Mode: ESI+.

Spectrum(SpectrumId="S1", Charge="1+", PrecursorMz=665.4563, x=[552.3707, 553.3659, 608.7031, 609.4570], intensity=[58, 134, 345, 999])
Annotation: Ion formula C42H64O4P+; adduct and structure open. The selected precursor is its M+2 isotope peak. Retention time: 60.2 min.

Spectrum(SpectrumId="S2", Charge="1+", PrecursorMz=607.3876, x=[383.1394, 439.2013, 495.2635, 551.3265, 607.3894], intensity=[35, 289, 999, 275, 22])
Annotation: Ion C38H56O4P+, likely [M+H]+ of C38H55O4P; structure open. (p = 0.88). Retention time: 60.2 min.
Fragment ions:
  439.2013 C26H32O4P+
  495.2635 C30H40O4P+
  551.3265 C34H48O4P+
  607.3894 C38H56O4P+ (precursor)
Ranked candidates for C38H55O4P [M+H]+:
  0.16 CC(C)(C)c1ccc(OP(=O)(Oc2ccc(C(C)(C)C)cc2C(C)(C)C)Oc2ccc(C(C)(C)C)cc2C(C)(C)C)cc1 (in silico)
  0.04 (2-tert-butylphenyl) bis(2,4-ditert-butylphenyl) phosphate, CC(C)(C)c1ccc(OP(=O)(Oc2ccccc2C(C)(C)C)Oc2ccc(C(C)(C)C)cc2C(C)(C)C)c(C(C)(C)C)c1
  0.80 not listed

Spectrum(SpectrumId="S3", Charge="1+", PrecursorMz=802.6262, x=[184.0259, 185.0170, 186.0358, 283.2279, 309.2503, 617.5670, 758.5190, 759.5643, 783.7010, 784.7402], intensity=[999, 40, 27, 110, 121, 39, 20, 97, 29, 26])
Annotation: Tentative composition C45H89NO8P+. A better scan would help confirm this. Some main peaks are unassigned, so the spectrum may be mixed. Retention time: 60.2 min.

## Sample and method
Species: Homo sapiens
Mass spectrometer: LTQ Orbitrap Velos
Preparation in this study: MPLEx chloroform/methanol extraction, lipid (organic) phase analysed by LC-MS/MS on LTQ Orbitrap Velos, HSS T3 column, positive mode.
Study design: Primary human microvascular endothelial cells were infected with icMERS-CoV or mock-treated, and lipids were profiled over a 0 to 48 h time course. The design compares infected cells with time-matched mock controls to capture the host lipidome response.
Time: 48 h
Extract: MPLEx chloroform phase (lipids)
Treatment: icMERS-CoV infection
Method: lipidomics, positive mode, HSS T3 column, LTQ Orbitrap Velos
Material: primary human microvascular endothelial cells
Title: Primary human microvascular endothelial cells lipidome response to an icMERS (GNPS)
Keywords: omics, lipidomics, MERS-CoV
